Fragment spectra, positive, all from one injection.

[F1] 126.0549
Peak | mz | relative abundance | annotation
1 | 126.0550 | 100.00 | C6H8NO2+ (precursor)
2 | 120.9807 | 2.87 | 
3 | 109.0478 | 2.81 | 
4 | 109.0284 | 6.57 | C6H5O2+
5 | 108.0443 | 68.70 | C6H6NO+
6 | 102.9702 | 6.26 | 
7 | 99.0441 | 5.40 | C5H7O2+
8 | 98.0601 | 6.43 | C5H8NO+
9 | 97.0761 | 10.16 | 
10 | 96.0682 | 5.64 | 
11 | 85.0397 | 4.50 | 
12 | 84.9598 | 25.85 | 
13 | 84.0808 | 5.97 | 
14 | 84.0445 | 5.36 | C4H6NO+
15 | 81.0336 | 12.90 | C5H5O+
16 | 80.0496 | 15.94 | C5H6N+
17 | 71.0495 | 4.50 | C4H7O+
18 | 55.0182 | 2.64 | 
Call: C6H8NO2+; most likely C6H7NO2 as [M+H]+. No structure assigned. Observed at 4.9 min.

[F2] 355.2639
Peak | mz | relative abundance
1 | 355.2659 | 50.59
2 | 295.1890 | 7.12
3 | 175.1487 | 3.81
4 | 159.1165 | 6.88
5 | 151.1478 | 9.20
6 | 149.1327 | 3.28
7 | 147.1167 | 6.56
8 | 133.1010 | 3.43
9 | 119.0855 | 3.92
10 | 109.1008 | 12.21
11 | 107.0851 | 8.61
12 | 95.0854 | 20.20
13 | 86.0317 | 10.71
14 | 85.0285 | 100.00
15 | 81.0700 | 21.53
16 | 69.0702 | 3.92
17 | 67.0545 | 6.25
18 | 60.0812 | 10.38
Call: Low-mass fragments fit 159.1165 C12H15+, 151.1478 C11H19+, 147.1167 C11H15+, 109.1008 C8H13+, 107.0851 C8H11+, 95.0854 C7H11+, 85.0285 C4H5O2+, 81.0700 C6H9+, 67.0545 C5H7+, 60.0812 C3H10N+. Observed at 5.0 min.

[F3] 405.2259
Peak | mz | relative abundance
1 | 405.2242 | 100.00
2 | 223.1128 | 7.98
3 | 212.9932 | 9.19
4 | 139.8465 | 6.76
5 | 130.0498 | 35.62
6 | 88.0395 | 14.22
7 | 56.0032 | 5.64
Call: Low-mass fragments fit 130.0498 C5H8NO3+, 88.0395 C3H6NO2+. Observed at 5.1 min.

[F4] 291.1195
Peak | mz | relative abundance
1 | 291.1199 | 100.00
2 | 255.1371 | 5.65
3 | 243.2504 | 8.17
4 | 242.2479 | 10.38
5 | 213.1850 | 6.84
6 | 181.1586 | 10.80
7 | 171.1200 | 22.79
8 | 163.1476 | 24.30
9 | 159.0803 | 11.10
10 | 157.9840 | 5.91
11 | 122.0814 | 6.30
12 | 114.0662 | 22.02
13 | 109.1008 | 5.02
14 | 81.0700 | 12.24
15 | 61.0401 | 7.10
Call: Low-mass fragments fit 163.1476 C12H19+, 122.0814 C4H12NO3+, 114.0662 C4H8N3O+, 109.1008 C8H13+, 81.0700 C6H9+. Observed at 5.2 min.

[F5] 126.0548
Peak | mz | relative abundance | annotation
1 | 126.0550 | 100.00 | C6H8NO2+ (precursor)
2 | 120.9807 | 4.58 | 
3 | 109.0285 | 6.03 | C6H5O2+
4 | 108.0443 | 65.97 | C6H6NO+
5 | 102.9702 | 8.09 | 
6 | 99.0441 | 4.24 | C5H7O2+
7 | 98.0600 | 5.74 | C5H8NO+
8 | 97.0761 | 12.55 | 
9 | 96.0681 | 6.23 | 
10 | 85.0398 | 5.38 | 
11 | 84.9598 | 30.05 | 
12 | 84.0809 | 5.01 | 
13 | 84.0444 | 6.25 | C4H6NO+
14 | 82.0653 | 3.31 | C5H8N+
15 | 81.0336 | 11.61 | C5H5O+
16 | 80.0496 | 17.35 | C5H6N+
17 | 71.0494 | 4.19 | C4H7O+
18 | 56.9652 | 3.18 | 
Call: C6H8NO2+; most likely C6H7NO2 as [M+H]+. No structure assigned. Observed at 5.4 min.

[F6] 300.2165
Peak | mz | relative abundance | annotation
1 | 300.2157 | 25.90 | C16H30NO4+ (precursor)
2 | 254.0344 | 22.89 | 
3 | 241.1425 | 9.20 | C13H21O4+
4 | 223.0317 | 6.09 | 
5 | 159.9191 | 5.82 | 
6 | 145.1014 | 5.97 | C11H13+
7 | 99.0767 | 5.55 | 
8 | 95.0853 | 22.61 | C7H11+
9 | 89.0596 | 10.80 | 
10 | 85.0284 | 100.00 | C4H5O2+
11 | 83.0852 | 6.10 | C6H11+
12 | 79.0552 | 5.50 | 
13 | 69.0703 | 8.72 | C5H9+
14 | 61.0400 | 22.01 | 
Call: Best ion formula, uncertain: C16H30NO4+. Observed at 5.4 min.

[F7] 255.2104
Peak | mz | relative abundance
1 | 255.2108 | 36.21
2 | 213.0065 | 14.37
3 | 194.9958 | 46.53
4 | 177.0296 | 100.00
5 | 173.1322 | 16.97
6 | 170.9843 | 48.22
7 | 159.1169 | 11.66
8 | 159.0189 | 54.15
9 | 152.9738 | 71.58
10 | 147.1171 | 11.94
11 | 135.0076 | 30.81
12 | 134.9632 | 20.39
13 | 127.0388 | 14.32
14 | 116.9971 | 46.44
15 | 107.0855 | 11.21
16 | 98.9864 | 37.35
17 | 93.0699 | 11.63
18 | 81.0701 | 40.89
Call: Best ion formula, uncertain: C19H27+. A better scan would help confirm this. Some main peaks are unassigned, so the spectrum may be mixed. Observed at 5.5 min.

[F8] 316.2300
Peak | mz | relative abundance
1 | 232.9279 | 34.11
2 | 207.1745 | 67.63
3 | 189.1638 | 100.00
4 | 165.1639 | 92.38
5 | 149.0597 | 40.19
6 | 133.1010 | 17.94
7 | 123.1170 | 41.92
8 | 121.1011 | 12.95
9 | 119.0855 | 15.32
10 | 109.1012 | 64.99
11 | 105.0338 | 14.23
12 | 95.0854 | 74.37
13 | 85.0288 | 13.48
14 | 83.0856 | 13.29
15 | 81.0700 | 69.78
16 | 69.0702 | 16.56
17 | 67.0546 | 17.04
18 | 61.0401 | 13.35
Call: Tentative formulas, best first: C17H34NO2S+, score 0.85. If right, neutral C17H33NO2S, [M+H]+. If C17H34NO2S+: fragment formulas: 207.1745 C14H23O+, 189.1638 C14H21+, 165.1639 C12H21+, 133.1010 C10H13+, 123.1170 C9H15+, 121.1011 C9H13+, 119.0855 C9H11+, 109.1012 C8H13+, 105.0338 C7H5O+, 95.0854 C7H11+, 85.0288 C4H5O2+, 83.0856 C6H11+, 81.0700 C6H9+, 69.0702 C5H9+, 67.0546 C5H7+. Observed at 5.5 min.

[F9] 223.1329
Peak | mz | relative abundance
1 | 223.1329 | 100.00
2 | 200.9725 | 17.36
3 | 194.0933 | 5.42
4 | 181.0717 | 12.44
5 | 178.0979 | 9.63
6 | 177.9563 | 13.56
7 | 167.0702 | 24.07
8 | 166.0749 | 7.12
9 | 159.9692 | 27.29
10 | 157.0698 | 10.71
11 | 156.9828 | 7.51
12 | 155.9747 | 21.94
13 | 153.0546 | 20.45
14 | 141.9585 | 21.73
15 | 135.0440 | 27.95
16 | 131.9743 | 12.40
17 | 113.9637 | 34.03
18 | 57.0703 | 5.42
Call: Best ion formula, uncertain: C13H19O3+. Observed at 5.9 min.

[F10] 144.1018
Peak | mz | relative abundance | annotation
1 | 144.1019 | 93.55 | C7H14NO2+ (precursor)
2 | 127.0389 | 15.21 | 
3 | 122.0192 | 7.87 | 
4 | 121.9661 | 100.00 | 
5 | 103.9555 | 9.36 | 
6 | 102.9702 | 5.57 | 
7 | 100.0201 | 6.61 | 
8 | 99.0440 | 61.52 | C5H7O2+
9 | 98.0964 | 93.12 | C6H12N+
10 | 98.0600 | 36.08 | C5H8NO+
11 | 88.0232 | 42.16 | 
12 | 85.0285 | 9.07 | C4H5O2+
13 | 84.9598 | 19.63 | 
14 | 79.0180 | 63.57 | C5H3O+
15 | 71.0494 | 15.56 | C4H7O+
16 | 70.0128 | 7.38 | 
17 | 62.9294 | 13.62 | 
18 | 56.9653 | 10.60 | 
Call: The ion is C7H14NO2+. Observed at 5.9 min.

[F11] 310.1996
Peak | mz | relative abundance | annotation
1 | 310.2009 | 33.74 | C17H28NO4+ (precursor)
2 | 191.9121 | 4.40 | 
3 | 161.1655 | 4.84 | 
4 | 159.9686 | 5.16 | 
5 | 142.1041 | 4.95 | 
6 | 121.1013 | 8.97 | C9H13+
7 | 97.0656 | 4.69 | C6H9O+
8 | 85.0285 | 100.00 | C4H5O2+
9 | 80.9479 | 23.55 | 
Call: Best ion formula, uncertain: C17H28NO4+. Observed at 6.5 min.

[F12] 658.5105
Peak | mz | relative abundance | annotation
1 | 639.8166 | 5.60 | 
2 | 442.2599 | 5.85 | 
3 | 291.3257 | 4.85 | 
4 | 177.1125 | 21.68 | C8H17O4+
5 | 133.0857 | 45.80 | C6H13O3+
6 | 117.0909 | 8.21 | C6H13O2+
7 | 89.0597 | 100.00 | C4H9O2+
8 | 85.1012 | 9.53 | C6H13+
9 | 71.0857 | 11.53 | C5H11+
10 | 61.0376 | 4.04 | 
11 | 57.0703 | 22.17 | C4H9+
Call: Tentatively C13-Alcohol-10-ethoxylate, CCCCCCCCCCCCCOCCOCCOCCOCCOCCOCCOCCOCCOCCOCCO or a related isomer (C33H68O11, [M+NH4]+). Class: Organooxygen compounds. Observed at 7.3 min.
Ranked candidates for C33H68O11 [M+NH4]+: 38% C13-Alcohol-10-ethoxylate, CCCCCCCCCCCCCOCCOCCOCCOCCOCCOCCOCCOCCOCCOCCO | 4% CC(C)CCCCCCCCCCOCCOCCOCCOCCOCCOCCOCCOCCOCCOCCO | 58% something else

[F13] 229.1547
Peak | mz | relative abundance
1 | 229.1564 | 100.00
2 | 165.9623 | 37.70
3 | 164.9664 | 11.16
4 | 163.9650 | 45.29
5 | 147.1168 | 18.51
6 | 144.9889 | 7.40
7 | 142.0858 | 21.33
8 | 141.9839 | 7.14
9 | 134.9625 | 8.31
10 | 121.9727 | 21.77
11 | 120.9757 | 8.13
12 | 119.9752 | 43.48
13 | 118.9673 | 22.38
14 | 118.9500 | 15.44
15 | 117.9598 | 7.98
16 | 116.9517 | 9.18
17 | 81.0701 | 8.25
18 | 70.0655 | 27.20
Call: Low-mass fragments fit 147.1168 C11H15+, 81.0701 C6H9+, 70.0655 C4H8N+. Observed at 7.4 min.

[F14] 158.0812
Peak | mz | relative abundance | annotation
1 | 150.9798 | 31.81 | 
2 | 142.0864 | 27.34 | 
3 | 132.9694 | 53.03 | 
4 | 119.9570 | 12.76 | 
5 | 117.9595 | 32.64 | 
6 | 116.9744 | 13.06 | 
7 | 114.1276 | 12.38 | 
8 | 114.0914 | 16.91 | C6H12NO+
9 | 114.0549 | 11.22 | C5H8NO2+
10 | 113.9638 | 11.27 | 
11 | 100.0757 | 100.00 | C5H10NO+
12 | 98.0600 | 21.68 | C5H8NO+
13 | 86.0601 | 13.01 | C4H8NO+
14 | 85.0648 | 32.50 | C5H9O+
15 | 76.0395 | 41.87 | C2H6NO2+
16 | 72.0811 | 41.06 | C4H10N+
17 | 70.0654 | 10.36 | C4H8N+
18 | 57.0703 | 60.50 | C4H9+
Call: C7H12NO3+; most likely C7H11NO3 as [M+H]+. No structure assigned. Observed at 7.5 min.

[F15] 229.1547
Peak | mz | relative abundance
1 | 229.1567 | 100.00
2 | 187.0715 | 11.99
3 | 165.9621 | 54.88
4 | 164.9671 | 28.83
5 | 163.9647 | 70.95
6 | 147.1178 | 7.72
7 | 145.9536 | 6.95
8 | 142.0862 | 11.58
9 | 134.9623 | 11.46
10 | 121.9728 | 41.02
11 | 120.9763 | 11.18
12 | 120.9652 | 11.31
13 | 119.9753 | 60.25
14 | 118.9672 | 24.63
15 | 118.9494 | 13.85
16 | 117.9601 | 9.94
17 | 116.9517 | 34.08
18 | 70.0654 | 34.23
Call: Low-mass fragments fit 142.0862 C7H12NO2+, 70.0654 C4H8N+. Observed at 8.7 min.

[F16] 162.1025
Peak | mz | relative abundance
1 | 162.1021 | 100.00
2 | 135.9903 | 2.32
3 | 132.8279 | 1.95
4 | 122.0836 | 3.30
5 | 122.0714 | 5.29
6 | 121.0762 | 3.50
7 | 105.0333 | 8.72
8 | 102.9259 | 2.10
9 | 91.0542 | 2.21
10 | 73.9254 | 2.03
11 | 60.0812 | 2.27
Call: The ion is C9H12N3+. A better scan would help confirm this. Observed at 9.6 min.

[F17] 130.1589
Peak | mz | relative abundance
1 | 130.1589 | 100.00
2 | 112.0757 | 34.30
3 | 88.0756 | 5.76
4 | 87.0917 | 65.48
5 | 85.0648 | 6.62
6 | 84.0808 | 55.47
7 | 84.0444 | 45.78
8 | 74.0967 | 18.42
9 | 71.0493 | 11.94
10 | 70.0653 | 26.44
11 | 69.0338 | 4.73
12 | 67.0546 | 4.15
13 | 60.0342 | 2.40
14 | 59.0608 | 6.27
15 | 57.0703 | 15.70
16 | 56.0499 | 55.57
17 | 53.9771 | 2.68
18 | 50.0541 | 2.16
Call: The ion is C8H20N+. Observed at 10.4 min.

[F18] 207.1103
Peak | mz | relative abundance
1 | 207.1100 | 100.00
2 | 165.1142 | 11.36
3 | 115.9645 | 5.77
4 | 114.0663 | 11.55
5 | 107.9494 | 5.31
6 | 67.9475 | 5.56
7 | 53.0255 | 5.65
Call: Best ion formula, uncertain: C9H16N2NaO2+. This ion alone may not settle the call. Observed at 10.9 min.

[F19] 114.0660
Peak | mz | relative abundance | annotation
1 | 114.0661 | 100.00 | C4H8N3O+ (precursor)
2 | 104.0817 | 3.39 | 
3 | 96.0806 | 1.15 | 
4 | 96.0441 | 1.08 | 
5 | 86.0713 | 10.05 | C3H8N3+
6 | 85.0762 | 0.97 | 
7 | 74.0602 | 1.58 | C3H8NO+
8 | 73.0762 | 11.98 | 
9 | 72.0810 | 2.91 | 
10 | 72.0446 | 2.11 | C3H6NO+
11 | 71.0606 | 2.03 | C3H7N2+
12 | 70.0654 | 2.12 | 
13 | 68.0497 | 0.92 | 
14 | 60.0448 | 1.36 | C2H6NO+
15 | 59.0608 | 14.73 | C2H7N2+
16 | 56.0499 | 4.12 | C3H6N+
17 | 55.0547 | 0.76 | 
18 | 55.0183 | 1.41 | C3H3O+
Call: Best ion formula, uncertain: C4H8N3O+. Observed at 11.8 min.

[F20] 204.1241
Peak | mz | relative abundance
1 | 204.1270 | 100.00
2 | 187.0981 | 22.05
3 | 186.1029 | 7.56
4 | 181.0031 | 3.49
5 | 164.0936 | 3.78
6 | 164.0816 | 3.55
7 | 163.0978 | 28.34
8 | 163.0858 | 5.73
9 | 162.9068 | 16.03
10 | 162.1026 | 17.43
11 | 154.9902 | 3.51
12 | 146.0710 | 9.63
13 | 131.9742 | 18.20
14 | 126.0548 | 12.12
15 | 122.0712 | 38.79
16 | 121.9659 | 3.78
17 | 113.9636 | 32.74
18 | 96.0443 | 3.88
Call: Precursor loses NH3 to 187.0981. Low-mass fragments fit 146.0710 C8H8N3+, 122.0712 C6H8N3+. Observed at 11.8 min.

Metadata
Organism: Homo sapiens
MS platform: Q Exactive
Material: urine
Clinical group: no diabetes, overweight
Method: C18 RP-UHPLC, positive mode, Q Exactive
Title: IIN - Seed Urine Data
